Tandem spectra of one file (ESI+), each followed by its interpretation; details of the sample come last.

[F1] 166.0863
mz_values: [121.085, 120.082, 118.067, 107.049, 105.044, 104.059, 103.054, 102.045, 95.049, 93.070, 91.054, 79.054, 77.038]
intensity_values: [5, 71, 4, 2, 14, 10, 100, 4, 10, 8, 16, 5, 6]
ann: [null, "C8H10N+ (loss of CH2O2)", "C8H8N+ (loss of CH4O2)", null, null, null, "C8H7+ (loss of CH5NO2)", null, "C6H7O+ (loss of C3H5NO)", "C7H9+ (loss of C2H3NO2)", "C7H7+ (loss of C2H5NO2)", "C6H7+ (loss of C3H5NO2)", "C6H5+ (loss of C3H7NO2)"]
Tentatively Phenylalanine, NC(Cc1ccccc1)C(=O)O (C9H11NO2, [M+H]+). Confidence 0.67. Retention 0.7 min.
Ranked candidates for C9H11NO2 [M+H]+: Phenylalanine, NC(Cc1ccccc1)C(=O)O: 0.67 | something else: 0.33

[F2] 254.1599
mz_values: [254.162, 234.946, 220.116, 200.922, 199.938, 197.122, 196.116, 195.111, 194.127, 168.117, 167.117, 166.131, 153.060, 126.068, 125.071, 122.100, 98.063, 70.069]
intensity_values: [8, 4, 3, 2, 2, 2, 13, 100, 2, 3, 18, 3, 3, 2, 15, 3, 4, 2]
ann: ["C11H20N5O2+ precursor", null, null, null, null, null, null, null, null, null, "C9H15N2O+ (loss of C2H5N3O)", null, null, null, "C6H9N2O+", null, null, null]
Ion formula probably C11H20N5O2+. This scan alone may not settle the call. Confidence 0.61. Retention 0.8 min.
Ranked candidates for C11H19N5O2 [M+H]+: Verpacamide A, NC(N)=NCCCC1NC(=O)C2CCCN2C1=O: 0.21 | something else: 0.79

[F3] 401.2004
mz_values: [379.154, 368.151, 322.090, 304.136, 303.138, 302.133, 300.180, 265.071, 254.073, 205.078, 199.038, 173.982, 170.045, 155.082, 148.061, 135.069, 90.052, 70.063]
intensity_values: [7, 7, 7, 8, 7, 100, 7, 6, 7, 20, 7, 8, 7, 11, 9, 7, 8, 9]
ann: [null, null, null, null, null, "C12H20N3O6+ (loss of C5H9NO)", "C15H26NO5+", null, null, "C14H9N2+", "C12H7O3+", null, "C7H8NO4+", "C7H11N2O2+", "C5H10NO4+", null, null, null]
Ion C17H29N4O7+, likely [M+H]+ of C17H28N4O7; structure open. Likely class: Polypeptides. This scan alone may not settle the call. Confidence 0.84. Retention 1.7 min.
Ranked candidates for C17H28N4O7 [M+H]+: CC(C)C(N)C(=O)N1CCCC1C(=O)NCC(=O)NC(CCC(=O)O)C(=O)O (in silico): 0.16 | something else: 0.84

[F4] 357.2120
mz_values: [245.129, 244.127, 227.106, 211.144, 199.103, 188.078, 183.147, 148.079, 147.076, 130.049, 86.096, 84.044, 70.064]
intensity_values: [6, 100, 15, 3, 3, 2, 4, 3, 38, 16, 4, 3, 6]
ann: [null, "C10H18N3O4+", null, null, null, null, null, null, "C5H11N2O3+", "C5H8NO3+", "C5H12N+", null, "C4H8N+"]
Tentatively Ile-Pro-Gln, CCC(C)C(N)C(=O)N1CCCC1C(=O)NC(CCC(N)=O)C(=O)O or a related isomer (C16H28N4O5, [M+H]+). Confidence 0.53. Retention 1.8 min.
Ranked candidates for C16H28N4O5 [M+H]+: Ile-Pro-Gln, CCC(C)C(N)C(=O)N1CCCC1C(=O)NC(CCC(N)=O)C(=O)O: 0.38 | Leu-Pro-Gln, CC(C)CC(N)C(=O)N1CCCC1C(=O)NC(CCC(N)=O)C(=O)O: 0.20 | something else: 0.42

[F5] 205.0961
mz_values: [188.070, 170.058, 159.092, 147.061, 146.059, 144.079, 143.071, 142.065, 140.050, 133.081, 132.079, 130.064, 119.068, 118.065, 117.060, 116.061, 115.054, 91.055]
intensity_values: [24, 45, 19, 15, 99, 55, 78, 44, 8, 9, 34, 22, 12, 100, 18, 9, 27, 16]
ann: ["C11H10NO2+ (loss of NH3)", "C11H8NO+ (loss of H2O + NH3)", "C10H11N2+ tryptophan immonium", null, "C9H8NO+ (loss of C2H5NO)", null, null, "C10H8N+ (loss of CH5NO2)", "C10H6N+ (loss of CH7NO2)", null, "C9H10N+ (*Cc1c[nH]c2ccccc12)", "C9H8N+ indolylmethyl (quinolinium)", null, "C8H8N+ (*c1c[nH]c2ccccc12)", null, null, "C9H7+ (loss of C2H6N2O2)", "C7H7+"]
[M+H]+ of C11H12N2O2, probably Tryptophan, NC(Cc1c[nH]c2ccccc12)C(=O)O. Likely class: Indoles and derivatives. Confidence 0.71. Retention 1.8 min.
Ranked candidates for C11H12N2O2 [M+H]+: Tryptophan, NC(Cc1c[nH]c2ccccc12)C(=O)O: 0.71 | something else: 0.29

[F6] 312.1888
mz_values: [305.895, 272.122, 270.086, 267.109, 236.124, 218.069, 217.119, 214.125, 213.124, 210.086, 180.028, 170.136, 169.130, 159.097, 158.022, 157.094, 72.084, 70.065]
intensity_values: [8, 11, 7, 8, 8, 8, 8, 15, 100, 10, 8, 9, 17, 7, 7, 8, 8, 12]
ann: [null, null, null, null, null, null, "C9H17N2O4+ (loss of C6H9N)", null, "C10H17N2O3+ (loss of C5H9NO)", "C9H12N3O3+", null, null, null, null, null, null, null, "C4H8N+"]
[M+H]+ of C15H25N3O4; probably Val-pro-pro, CC(C)C(N)C(=O)N1CCCC1C(=O)N1CCCC1C(=O)O or a near isomer. Confidence 0.79. Retention 1.8 min.
Ranked candidates for C15H25N3O4 [M+H]+: Val-pro-pro, CC(C)C(N)C(=O)N1CCCC1C(=O)N1CCCC1C(=O)O: 0.79 | something else: 0.21

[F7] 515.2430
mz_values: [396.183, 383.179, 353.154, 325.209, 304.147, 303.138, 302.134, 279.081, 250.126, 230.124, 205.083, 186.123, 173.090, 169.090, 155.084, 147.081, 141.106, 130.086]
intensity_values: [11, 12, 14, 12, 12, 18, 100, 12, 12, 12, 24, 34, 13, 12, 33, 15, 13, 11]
ann: [null, null, null, null, null, null, null, null, "C10H20NO6+", "C8H16N5O3+", null, "C8H16N3O2+", null, null, "C12H11+", "C10H11O+", null, "C6H12NO2+"]
Ion C21H35N6O9+, likely [M+H]+ of C21H34N6O9; structure open. Likely class: Carboxylic acids and derivatives. This scan alone may not settle the call. Confidence 0.91. Retention 1.9 min.
Ranked candidates for C21H34N6O9 [M+H]+: CC(C)C(NC(=O)C(N)CC(N)=O)C(=O)N1CCCC1C(=O)NCC(=O)NC(CCC(=O)O)C(=O)O (in silico): 0.19 | something else: 0.81

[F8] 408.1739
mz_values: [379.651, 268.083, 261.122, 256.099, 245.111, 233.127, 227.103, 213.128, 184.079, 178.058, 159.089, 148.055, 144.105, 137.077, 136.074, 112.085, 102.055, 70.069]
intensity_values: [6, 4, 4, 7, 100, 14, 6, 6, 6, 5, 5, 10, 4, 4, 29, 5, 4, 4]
ann: [null, "C12H14NO6+", "C14H17N2O3+", null, "C10H17N2O5+", "C13H17N2O2+", "C10H15N2O4+", "C15H17O+", null, null, null, null, null, null, "C8H10NO+", "C5H10N3+", "C4H8NO2+", null]
Ion formula probably C19H26N3O7+. Confidence 0.58. Retention 1.9 min.
Ranked candidates for C19H25N3O7 [M+H]+: Tyr-Pro-Glu, NC(Cc1ccc(O)cc1)C(=O)N1CCCC1C(=O)NC(CCC(=O)O)C(=O)O: 0.32 | something else: 0.68

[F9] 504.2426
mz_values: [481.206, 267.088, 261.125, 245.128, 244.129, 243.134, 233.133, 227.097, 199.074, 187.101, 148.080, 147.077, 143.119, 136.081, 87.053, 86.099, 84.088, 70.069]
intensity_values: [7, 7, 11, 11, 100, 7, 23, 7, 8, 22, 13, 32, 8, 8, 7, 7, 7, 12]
ann: [null, null, null, "C14H17N2O2+", "C10H18N3O4+", "C11H19N2O4+", "C18H17+", "C5H15N4O6+", "C13H11O2+", null, null, "C5H11N2O3+", "C7H15N2O+", null, null, null, null, null]
Ion C24H34N5O7+, likely [M+H]+ of C24H33N5O7; structure open. Likely class: Polypeptides. This scan alone may not settle the call. Confidence 0.84. Retention 1.9 min.
Ranked candidates for C24H33N5O7 [M+H]+: NC(=O)CCC(NC(=O)C1CCCN1C(=O)C(Cc1ccc(O)cc1)NC(=O)C1CCCN1)C(=O)O (in silico): 0.18 | something else: 0.82

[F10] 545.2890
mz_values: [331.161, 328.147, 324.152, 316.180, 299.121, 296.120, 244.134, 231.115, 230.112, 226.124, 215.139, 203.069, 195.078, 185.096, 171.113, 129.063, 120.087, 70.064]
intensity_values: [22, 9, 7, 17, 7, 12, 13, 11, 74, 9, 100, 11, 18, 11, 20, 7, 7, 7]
ann: ["C13H23N4O6+", null, null, "C9H26N5O7+", null, null, "C15H18NO2+", null, null, "C15H16NO+", "C10H19N2O3+", null, null, "C13H13O+", "C8H15N2O2+", null, null, "C4H8N+"]
Ion C23H41N6O9+, likely [M+H]+ of C23H40N6O9; structure open. Likely class: Carboxylic acids and derivatives. This scan alone may not settle the call. Confidence 0.92. Retention 1.9 min.
Ranked candidates for C23H40N6O9 [M+H]+: CC(C)C(NC(=O)C1CCCN1C(=O)C(NC(=O)C(CCC(N)=O)NC(=O)C(N)C(C)O)C(C)O)C(=O)O (in silico): 0.19 | something else: 0.81

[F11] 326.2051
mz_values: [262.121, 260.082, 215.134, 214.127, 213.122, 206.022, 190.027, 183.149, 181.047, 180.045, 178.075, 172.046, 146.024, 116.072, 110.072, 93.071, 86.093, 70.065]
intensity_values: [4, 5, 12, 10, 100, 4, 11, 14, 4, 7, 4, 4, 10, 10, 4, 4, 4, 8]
ann: [null, null, null, null, "C10H17N2O3+", null, null, "C10H19N2O+", null, null, null, null, null, "C5H10NO2+", "C5H8N3+", "C7H9+", null, "C4H8N+"]
Ion formula probably C16H28N3O4+. Confidence 0.58. Retention 1.9 min.
Ranked candidates for C16H27N3O4 [M+H]+: Ile-Pro-Pro, CCC(C)C(N)C(=O)N1CCCC1C(=O)N1CCCC1C(=O)O: 0.37 | Leu-Pro-Pro, CC(C)CC(N)C(=O)N1CCCC1C(=O)N1CCCC1C(=O)O: 0.14 | something else: 0.49

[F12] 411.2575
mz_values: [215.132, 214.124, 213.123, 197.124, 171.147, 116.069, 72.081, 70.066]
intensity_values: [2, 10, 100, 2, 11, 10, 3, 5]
ann: [null, "C14H16NO+", "C10H17N2O3+", null, "C9H19N2O+", null, null, "C4H8N+"]
Ion formula probably C20H35N4O5+. This scan alone may not settle the call. Confidence 0.74. Retention 2.0 min.
Ranked candidates for C20H34N4O5 [M+H]+: CC(C)C(N)C(=O)NC(C(=O)N1CCCC1C(=O)N1CCCC1C(=O)O)C(C)C: 0.43 | something else: 0.57

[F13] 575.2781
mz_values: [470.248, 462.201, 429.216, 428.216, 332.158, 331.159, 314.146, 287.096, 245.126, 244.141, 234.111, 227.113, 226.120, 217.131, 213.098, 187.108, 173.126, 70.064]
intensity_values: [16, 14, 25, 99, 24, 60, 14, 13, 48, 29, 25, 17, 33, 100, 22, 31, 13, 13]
ann: ["C22H36N3O8+", null, null, null, null, null, "C12H20N5O5+", null, null, "C9H18N5O3+", null, null, null, "C8H17N4O3+", null, "C8H15N2O3+", null, "C4H8N+"]
Tentatively NC(=O)CCC(NC(=O)C1CCCN1C(=O)C1CCCN1C(=O)C(N)Cc1ccccc1)C(=O)NC(CO)C(=O)O or a related isomer (C27H38N6O8, [M+H]+). Likely class: Polypeptides. This scan alone may not settle the call. Confidence 0.69. Retention 2.0 min.
Ranked candidates for C27H38N6O8 [M+H]+: NC(=O)CCC(NC(=O)C1CCCN1C(=O)C1CCCN1C(=O)C(N)Cc1ccccc1)C(=O)NC(CO)C(=O)O: 0.69 | something else: 0.31

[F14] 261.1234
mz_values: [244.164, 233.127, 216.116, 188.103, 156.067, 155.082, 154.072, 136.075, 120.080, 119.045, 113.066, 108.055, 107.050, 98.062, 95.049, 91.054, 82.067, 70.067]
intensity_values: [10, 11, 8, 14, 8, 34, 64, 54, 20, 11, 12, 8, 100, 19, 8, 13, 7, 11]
ann: [null, "C13H17N2O2+ (loss of CO)", null, null, null, "C7H11N2O2+", null, "C8H10NO+", "C8H10N+", "C3H7N2O3+", null, null, "C7H7O+", "C5H8NO+", "C6H7O+", "C7H7+", "C5H8N+", "C4H8N+"]
[M+H]+ of C14H16N2O3; probably cyclo(tyrosyl-prolyl), O=C1NC(Cc2ccc(O)cc2)C(=O)N2CCCC12 or a near isomer. Likely class: Carboxylic acids and derivatives. Confidence 0.87. Retention 2.0 min.
Ranked candidates for C14H16N2O3 [M+H]+: cyclo(tyrosyl-prolyl), O=C1NC(Cc2ccc(O)cc2)C(=O)N2CCCC12: 0.87 | something else: 0.13

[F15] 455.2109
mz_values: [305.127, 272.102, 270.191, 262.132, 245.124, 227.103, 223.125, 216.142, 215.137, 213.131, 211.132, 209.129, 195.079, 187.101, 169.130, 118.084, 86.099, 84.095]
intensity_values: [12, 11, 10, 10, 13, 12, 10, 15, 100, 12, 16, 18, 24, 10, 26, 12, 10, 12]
ann: [null, null, null, "C17H16N3+", "C9H17N4O4+", "C10H15N2O4+", "C15H15N2+", null, "C10H19N2O3+", null, "C12H19O3+", "C11H17N2O2+", null, null, null, null, null, null]
Ion C20H31N4O8+, likely [M+H]+ of C20H30N4O8; structure open. This scan alone may not settle the call. Confidence 0.81. Retention 2.1 min.
Ranked candidates for C20H30N4O8 [M+H]+: CC(C)C(NC(=O)C1CCCN1C(=O)C(CCC(=O)O)NC(=O)C1CCC(=O)N1)C(=O)O (in silico): 0.13 | something else: 0.87

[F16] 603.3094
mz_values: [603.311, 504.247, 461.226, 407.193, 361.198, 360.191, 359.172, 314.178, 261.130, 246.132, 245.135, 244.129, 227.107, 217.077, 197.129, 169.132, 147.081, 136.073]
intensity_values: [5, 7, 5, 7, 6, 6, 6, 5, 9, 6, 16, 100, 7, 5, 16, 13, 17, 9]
ann: ["C29H43N6O8+ precursor", "C24H34N5O7+ (loss of C5H9NO)", "C24H33N2O7+", null, null, null, null, null, null, null, null, "C10H18N3O4+", "C15H15O2+", null, "C10H17N2O2+", null, "C10H11O+", "C3H10N3O3+"]
[M+H]+ of C29H42N6O8; probably CC(C)C(N)C(=O)N1CCCC1C(=O)NC(Cc1ccc(O)cc1)C(=O)N1CCCC1C(=O)NC(CCC(N)=O)C(=O)O or a near isomer. Likely class: Polypeptides. Confidence 0.76. Retention 2.1 min.
Ranked candidates for C29H42N6O8 [M+H]+: CC(C)C(N)C(=O)N1CCCC1C(=O)NC(Cc1ccc(O)cc1)C(=O)N1CCCC1C(=O)NC(CCC(N)=O)C(=O)O: 0.76 | something else: 0.24

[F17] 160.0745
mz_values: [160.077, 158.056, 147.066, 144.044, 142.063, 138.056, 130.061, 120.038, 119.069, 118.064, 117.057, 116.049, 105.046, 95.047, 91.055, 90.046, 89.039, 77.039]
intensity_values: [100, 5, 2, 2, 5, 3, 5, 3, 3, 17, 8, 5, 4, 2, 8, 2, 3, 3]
ann: ["C10H10NO+ precursor", null, null, "C9H6NO+ (loss of CH4)", "C10H8N+ (loss of H2O)", null, null, null, null, "C8H8N+ (loss of C2H2O)", null, "C8H6N+ (loss of C2H4O)", null, null, "C7H7+ (loss of C3H3NO)", null, "C7H5+ (loss of C3H5NO)", "C6H5+ (loss of C4H5NO)"]
Ion C10H10NO+, likely [M+H]+ of C10H9NO; structure open. Confidence 0.83. Retention 2.1 min.

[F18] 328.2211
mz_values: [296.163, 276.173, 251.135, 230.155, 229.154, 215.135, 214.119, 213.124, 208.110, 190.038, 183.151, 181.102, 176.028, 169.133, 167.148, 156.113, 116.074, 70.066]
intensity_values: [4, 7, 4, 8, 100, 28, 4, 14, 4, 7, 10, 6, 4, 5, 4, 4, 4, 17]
ann: [null, "C15H22N3O2+ (loss of CH8O2)", null, null, "C11H21N2O3+ (loss of C5H9NO)", null, "C9H16N3O3+", "C10H17N2O3+", null, null, null, "C14H13+", null, "C9H17N2O+", null, null, null, "C4H8N+"]
Ion C16H30N3O4+, likely [M+H]+ of C16H29N3O4; structure open. Confidence 0.95. Retention 2.2 min.
Ranked candidates for C16H29N3O4 [M+H]+: Diprotin B, CC(C)CC(NC(=O)C1CCCN1C(=O)C(N)C(C)C)C(=O)O: 0.14 | CCC(C)C(NC(=O)C1CCCN1C(=O)C(N)C(C)C)C(=O)O: 0.10 | something else: 0.76

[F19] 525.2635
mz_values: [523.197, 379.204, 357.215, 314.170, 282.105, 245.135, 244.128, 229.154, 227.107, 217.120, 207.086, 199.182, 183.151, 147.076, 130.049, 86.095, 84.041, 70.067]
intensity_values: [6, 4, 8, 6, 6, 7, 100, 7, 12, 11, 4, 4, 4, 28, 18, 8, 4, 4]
ann: [null, "C16H31N2O8+", null, null, null, null, "C10H18N3O4+", "C11H21N2O3+", "C15H15O2+", null, null, "C11H23N2O+", null, "C5H11N2O3+", "C5H8NO3+", "C5H12N+", null, null]
Ion formula probably C23H37N6O8+. This scan alone may not settle the call. Confidence 0.62. Retention 2.3 min.

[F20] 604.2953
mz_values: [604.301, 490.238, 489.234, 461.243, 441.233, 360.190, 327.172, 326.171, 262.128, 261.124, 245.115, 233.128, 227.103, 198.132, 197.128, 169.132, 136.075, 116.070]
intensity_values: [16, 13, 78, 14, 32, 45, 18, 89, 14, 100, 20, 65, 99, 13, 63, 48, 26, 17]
ann: ["C29H42N5O9+ precursor", null, "C24H33N4O7+", null, null, null, null, null, null, "C14H17N2O3+", null, "C13H17N2O2+", "C10H15N2O4+", null, "C10H17N2O2+", null, "C8H10NO+", "C5H10NO2+"]
[M+H]+ of C29H41N5O9; probably beta-casochemotide-1, CC(C)C(NC(=O)C1CCCN1C(=O)C(N)Cc1ccc(O)cc1)C(=O)NC(CCC(=O)O)C(=O)N1CCCC1C(=O)O or a near isomer. Likely class: Polypeptides. Confidence 0.73. Retention 2.3 min.
Ranked candidates for C29H41N5O9 [M+H]+: beta-casochemotide-1, CC(C)C(NC(=O)C1CCCN1C(=O)C(N)Cc1ccc(O)cc1)C(=O)NC(CCC(=O)O)C(=O)N1CCCC1C(=O)O: 0.73 | something else: 0.27

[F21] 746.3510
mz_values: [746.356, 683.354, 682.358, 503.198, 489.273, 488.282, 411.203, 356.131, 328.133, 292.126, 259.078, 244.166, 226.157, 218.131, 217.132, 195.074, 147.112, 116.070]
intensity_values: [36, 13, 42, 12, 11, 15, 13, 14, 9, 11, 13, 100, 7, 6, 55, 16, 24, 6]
ann: ["C35H52N7O9S+ precursor", null, null, null, null, null, null, null, null, null, null, "C11H22N3O3+", null, null, null, "C4H11N4O5+", null, null]
Ion formula probably C35H52N7O9S+. This scan alone may not settle the call. Confidence 0.59. Retention 2.3 min.
Ranked candidates for C35H51N7O9S [M+H]+: CS(=O)CCC(NC(=O)C1CCC(=O)N1)C(=O)N1CCCC1C(=O)NC(Cc1ccccc1)C(=O)N1CCCC1C(=O)NC(CCCCN)C(=O)O (in silico): 0.10 | something else: 0.90

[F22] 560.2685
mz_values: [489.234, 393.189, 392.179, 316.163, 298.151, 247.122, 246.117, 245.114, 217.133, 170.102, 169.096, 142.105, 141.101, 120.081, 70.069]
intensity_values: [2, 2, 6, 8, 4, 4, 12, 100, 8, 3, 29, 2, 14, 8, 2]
ann: [null, null, null, null, null, null, null, "C10H17N2O5+", "C13H17N2O+", null, "C8H13N2O2+", null, null, "C8H10N+", null]
[M+H]+ of C27H37N5O8; probably CC(N)C(=O)N1CCCC1C(=O)NC(Cc1ccccc1)C(=O)N1CCCC1C(=O)NC(CCC(=O)O)C(=O)O or a near isomer. Likely class: Polypeptides. Confidence 0.78. Retention 2.4 min.
Ranked candidates for C27H37N5O8 [M+H]+: CC(N)C(=O)N1CCCC1C(=O)NC(Cc1ccccc1)C(=O)N1CCCC1C(=O)NC(CCC(=O)O)C(=O)O: 0.78 | something else: 0.22

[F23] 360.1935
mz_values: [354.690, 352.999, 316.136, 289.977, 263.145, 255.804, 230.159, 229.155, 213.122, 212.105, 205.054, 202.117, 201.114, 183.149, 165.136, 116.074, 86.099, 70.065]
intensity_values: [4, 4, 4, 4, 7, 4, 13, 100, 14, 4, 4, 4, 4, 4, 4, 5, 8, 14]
ann: [null, null, null, null, null, null, null, "C11H21N2O3+", "C10H17N2O3+", null, "C8H13O4S+", null, null, "C10H19N2O+", null, null, null, "C4H8N+"]
Ion formula probably C16H30N3O4S+. This scan alone may not settle the call. Confidence 0.59. Retention 2.4 min.
Ranked candidates for C16H29N3O4S [M+H]+: Met-Pro-Ile, CCC(C)C(NC(=O)C1CCCN1C(=O)C(N)CCSC)C(=O)O: 0.21 | Met-Pro-Leu, CSCCC(N)C(=O)N1CCCC1C(=O)NC(CC(C)C)C(=O)O: 0.06 | something else: 0.73

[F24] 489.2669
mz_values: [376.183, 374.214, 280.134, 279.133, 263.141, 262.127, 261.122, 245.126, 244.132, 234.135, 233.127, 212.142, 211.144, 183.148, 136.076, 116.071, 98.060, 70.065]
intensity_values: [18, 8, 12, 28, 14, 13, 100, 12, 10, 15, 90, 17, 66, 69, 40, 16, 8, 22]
ann: ["C19H26N3O5+", null, null, "C14H19N2O4+", null, null, null, null, "C15H18NO2+", "C10H20NO5+", "C13H17N2O2+", null, "C11H19N2O2+", "C10H19N2O+", "C8H10NO+", "C5H10NO2+", "C5H8NO+", "C4H8N+"]
Tentatively CC(C)CC(N)C(=O)N1CCCC1C(=O)NC(Cc1ccc(O)cc1)C(=O)N1CCCC1C(=O)O or a related isomer (C25H36N4O6, [M+H]+). Likely class: Polypeptides. Confidence 0.52. Retention 2.5 min.
Ranked candidates for C25H36N4O6 [M+H]+: CC(C)CC(N)C(=O)N1CCCC1C(=O)NC(Cc1ccc(O)cc1)C(=O)N1CCCC1C(=O)O: 0.34 | CCC(C)C(N)C(=O)N1CCCC1C(=O)NC(Cc1ccc(O)cc1)C(=O)N1CCCC1C(=O)O (in silico): 0.06 | something else: 0.60

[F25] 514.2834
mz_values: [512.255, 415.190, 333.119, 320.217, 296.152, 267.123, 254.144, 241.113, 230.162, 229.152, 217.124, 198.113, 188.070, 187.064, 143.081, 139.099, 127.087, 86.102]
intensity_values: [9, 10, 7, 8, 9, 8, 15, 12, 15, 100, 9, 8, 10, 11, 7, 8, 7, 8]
ann: [null, null, null, "C14H30N3O5+", "C15H22NO5+", null, "C7H20N5O5+", "C6H17N4O6+", "C9H20N5O2+", null, "C14H17O2+", "C10H16NO3+", "C11H10NO2+", null, "C6H11N2O2+", null, "C6H11N2O+", null]
Ion formula probably C23H40N5O8+. This scan alone may not settle the call. Confidence 0.65. Retention 2.5 min.

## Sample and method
Source: Pseudomonas aeruginosa
Acquired on: microTOF LC
Preparation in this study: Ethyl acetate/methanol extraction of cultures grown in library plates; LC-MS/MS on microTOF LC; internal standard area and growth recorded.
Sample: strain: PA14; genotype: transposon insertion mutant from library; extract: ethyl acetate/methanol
Data set: P aeruginosa PA14 transposon library ethyl acetate/methanol extractions
Tags: proteomics
Repository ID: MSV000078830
